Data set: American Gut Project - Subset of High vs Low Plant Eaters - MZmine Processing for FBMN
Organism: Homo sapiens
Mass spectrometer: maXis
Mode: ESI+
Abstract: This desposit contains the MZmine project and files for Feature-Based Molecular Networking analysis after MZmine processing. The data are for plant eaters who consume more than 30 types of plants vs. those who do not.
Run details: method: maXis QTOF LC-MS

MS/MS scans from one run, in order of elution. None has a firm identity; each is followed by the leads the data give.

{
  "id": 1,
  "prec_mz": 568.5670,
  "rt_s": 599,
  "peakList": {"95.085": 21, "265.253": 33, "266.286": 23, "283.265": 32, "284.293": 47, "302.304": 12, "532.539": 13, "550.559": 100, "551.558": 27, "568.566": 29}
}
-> The ion is C36H74NO3+.

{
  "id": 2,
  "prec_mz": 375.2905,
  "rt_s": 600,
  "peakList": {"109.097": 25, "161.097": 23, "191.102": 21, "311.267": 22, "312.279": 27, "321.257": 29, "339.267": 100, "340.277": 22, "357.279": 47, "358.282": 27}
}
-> Losses from the precursor: H2O to 357.279. Tentative composition C24H39O3+.

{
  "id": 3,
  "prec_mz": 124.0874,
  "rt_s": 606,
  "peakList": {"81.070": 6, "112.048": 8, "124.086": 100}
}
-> Tentative composition C6H10N3+. May be an in-source fragment.
